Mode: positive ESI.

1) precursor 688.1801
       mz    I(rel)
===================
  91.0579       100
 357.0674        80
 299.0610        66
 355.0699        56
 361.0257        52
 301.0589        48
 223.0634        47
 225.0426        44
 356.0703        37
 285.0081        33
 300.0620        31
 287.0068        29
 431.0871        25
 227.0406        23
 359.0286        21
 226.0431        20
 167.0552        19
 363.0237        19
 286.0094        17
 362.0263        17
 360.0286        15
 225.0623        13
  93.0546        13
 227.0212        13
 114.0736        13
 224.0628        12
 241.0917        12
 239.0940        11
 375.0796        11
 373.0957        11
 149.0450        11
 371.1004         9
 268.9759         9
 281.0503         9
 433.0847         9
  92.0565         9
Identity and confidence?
Reads as siloxane background ion. Elutes at 773 s.

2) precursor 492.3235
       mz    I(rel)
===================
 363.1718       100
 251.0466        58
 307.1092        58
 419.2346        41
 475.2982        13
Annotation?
[M+NH4]+ of C28H43O4P; best candidate, uncertain: bis(2,4-ditert-butylphenyl) hydrogen phosphate, CC(C)(C)c1ccc(OP(=O)(O)Oc2ccc(C(C)(C)C)cc2C(C)(C)C)c(C(C)(C)C)c1. Elutes at 775 s.
Annotated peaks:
251.0466 = C12H12O4P+
307.1092 = C16H20O4P+
363.1718 = C20H28O4P+
419.2346 = C24H36O4P+ (C4H11N lost)
475.2982 = C28H44O4P+ (NH3 lost)
Structure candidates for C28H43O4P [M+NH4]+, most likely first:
bis(2,4-ditert-butylphenyl) hydrogen phosphate, CC(C)(C)c1ccc(OP(=O)(O)Oc2ccc(C(C)(C)C)cc2C(C)(C)C)c(C(C)(C)C)c1 64%
bis(2,6-ditert-butylphenyl) hydrogen phosphate, CC(C)(C)c1cccc(C(C)(C)C)c1OP(=O)(O)Oc1c(C(C)(C)C)cccc1C(C)(C)C 4%
bis(3,5-ditert-butylphenyl) hydrogen phosphate, CC(C)(C)c1cc(OP(=O)(O)Oc2cc(C(C)(C)C)cc(C(C)(C)C)c2)cc(C(C)(C)C)c1 3%
not listed 29%

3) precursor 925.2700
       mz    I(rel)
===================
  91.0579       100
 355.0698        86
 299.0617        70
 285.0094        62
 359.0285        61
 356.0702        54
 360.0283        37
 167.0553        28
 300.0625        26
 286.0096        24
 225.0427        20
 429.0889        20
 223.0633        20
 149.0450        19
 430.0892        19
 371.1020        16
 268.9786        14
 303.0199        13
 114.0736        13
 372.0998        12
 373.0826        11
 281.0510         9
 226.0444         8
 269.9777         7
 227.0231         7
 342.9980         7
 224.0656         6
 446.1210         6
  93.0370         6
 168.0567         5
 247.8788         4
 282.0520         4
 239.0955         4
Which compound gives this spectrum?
Reads as siloxane background ion. Elutes at 778 s.

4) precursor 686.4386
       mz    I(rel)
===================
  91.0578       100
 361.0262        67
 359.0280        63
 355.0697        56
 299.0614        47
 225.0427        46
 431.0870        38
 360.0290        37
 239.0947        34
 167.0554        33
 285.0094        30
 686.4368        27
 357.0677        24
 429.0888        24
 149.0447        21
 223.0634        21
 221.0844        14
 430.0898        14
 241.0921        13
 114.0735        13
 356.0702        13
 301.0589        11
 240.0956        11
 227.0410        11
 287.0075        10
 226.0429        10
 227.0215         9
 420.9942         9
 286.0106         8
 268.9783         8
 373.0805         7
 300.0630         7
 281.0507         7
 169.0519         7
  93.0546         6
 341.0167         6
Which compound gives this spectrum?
Reads as siloxane background ion. A better scan would help confirm this. Elutes at 782 s.

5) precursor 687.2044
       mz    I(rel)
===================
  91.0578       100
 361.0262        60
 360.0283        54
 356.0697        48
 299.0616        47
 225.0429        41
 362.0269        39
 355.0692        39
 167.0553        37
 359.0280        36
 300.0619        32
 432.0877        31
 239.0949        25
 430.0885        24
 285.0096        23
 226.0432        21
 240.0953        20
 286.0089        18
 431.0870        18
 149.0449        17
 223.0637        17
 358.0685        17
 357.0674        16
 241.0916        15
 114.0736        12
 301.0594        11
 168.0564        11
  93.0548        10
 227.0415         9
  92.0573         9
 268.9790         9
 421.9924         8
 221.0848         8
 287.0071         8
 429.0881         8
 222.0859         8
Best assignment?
By mass alone: 149.0449 C5H9O5+, 93.0548 C3H9O3+. Elutes at 783 s.

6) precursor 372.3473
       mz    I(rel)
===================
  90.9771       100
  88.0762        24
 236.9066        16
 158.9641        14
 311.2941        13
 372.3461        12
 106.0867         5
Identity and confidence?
By mass alone: 106.0867 C4H12NO2+, 88.0762 C4H10NO+. Elutes at 784 s.

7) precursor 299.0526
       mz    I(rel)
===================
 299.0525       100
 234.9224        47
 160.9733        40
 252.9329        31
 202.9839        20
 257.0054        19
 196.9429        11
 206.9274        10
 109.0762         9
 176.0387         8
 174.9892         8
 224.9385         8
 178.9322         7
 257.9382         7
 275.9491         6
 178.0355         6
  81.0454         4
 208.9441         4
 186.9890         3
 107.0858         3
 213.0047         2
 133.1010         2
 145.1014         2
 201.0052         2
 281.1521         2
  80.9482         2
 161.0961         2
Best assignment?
Precursor loses C3H6 to 257.0054. By mass alone: 109.0762 C6H9N2+. Elutes at 785 s.

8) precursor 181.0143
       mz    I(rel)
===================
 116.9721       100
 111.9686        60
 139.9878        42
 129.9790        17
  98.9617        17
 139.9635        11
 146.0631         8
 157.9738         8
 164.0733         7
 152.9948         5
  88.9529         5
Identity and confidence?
Reads as inorganic or metal-containing ion. Elutes at 786 s.

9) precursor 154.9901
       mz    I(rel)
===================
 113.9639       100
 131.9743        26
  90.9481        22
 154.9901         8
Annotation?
Reads as inorganic or metal-containing ion. Elutes at 787 s.

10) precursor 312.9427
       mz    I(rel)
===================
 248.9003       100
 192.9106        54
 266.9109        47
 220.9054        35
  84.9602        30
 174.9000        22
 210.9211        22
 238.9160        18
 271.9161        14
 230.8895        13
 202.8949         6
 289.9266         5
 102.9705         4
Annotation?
Reads as inorganic or metal-containing ion. Elutes at 788 s.

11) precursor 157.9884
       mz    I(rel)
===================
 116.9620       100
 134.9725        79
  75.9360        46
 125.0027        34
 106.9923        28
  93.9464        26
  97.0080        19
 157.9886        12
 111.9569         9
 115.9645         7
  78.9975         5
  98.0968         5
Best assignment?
Reads as inorganic or metal-containing ion. A better scan would help confirm this. Elutes at 788 s.

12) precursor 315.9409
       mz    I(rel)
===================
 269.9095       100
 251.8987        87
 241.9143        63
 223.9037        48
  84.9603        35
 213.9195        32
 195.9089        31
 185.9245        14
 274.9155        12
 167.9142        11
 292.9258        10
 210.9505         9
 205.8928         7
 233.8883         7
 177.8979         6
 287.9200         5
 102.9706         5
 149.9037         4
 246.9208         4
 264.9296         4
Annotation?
Reads as inorganic or metal-containing ion. Elutes at 788 s.

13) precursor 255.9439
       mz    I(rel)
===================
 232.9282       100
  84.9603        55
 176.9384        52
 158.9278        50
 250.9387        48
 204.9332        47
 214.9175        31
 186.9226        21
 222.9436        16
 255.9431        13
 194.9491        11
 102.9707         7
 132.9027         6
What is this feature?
Reads as inorganic or metal-containing ion. Elutes at 789 s.

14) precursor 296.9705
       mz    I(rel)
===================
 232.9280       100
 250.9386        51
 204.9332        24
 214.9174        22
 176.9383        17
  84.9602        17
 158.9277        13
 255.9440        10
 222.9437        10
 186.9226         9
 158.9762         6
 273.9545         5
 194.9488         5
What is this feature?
Reads as inorganic or metal-containing ion. Elutes at 789 s.

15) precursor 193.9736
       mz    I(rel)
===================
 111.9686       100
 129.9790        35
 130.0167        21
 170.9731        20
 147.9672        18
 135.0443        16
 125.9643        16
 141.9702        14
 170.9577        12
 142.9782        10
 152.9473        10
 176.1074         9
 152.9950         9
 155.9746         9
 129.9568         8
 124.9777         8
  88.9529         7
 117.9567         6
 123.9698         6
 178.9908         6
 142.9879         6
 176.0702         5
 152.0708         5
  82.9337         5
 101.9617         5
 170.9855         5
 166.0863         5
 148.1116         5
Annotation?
Reads as inorganic or metal-containing ion. A better scan would help confirm this. Elutes at 790 s.

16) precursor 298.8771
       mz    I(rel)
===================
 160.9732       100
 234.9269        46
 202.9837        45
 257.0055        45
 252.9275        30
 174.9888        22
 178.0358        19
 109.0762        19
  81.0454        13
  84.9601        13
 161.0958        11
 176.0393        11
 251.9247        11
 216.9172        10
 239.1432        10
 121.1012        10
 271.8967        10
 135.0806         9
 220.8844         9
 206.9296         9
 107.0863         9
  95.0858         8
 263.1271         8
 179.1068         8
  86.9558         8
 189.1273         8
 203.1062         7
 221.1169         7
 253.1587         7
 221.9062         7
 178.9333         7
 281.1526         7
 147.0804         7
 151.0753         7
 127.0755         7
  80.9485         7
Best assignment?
Reads as inorganic or metal-containing ion. Elutes at 790 s.

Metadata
Source given for the study: environmental samples
MS platform: Q Exactive
Preparation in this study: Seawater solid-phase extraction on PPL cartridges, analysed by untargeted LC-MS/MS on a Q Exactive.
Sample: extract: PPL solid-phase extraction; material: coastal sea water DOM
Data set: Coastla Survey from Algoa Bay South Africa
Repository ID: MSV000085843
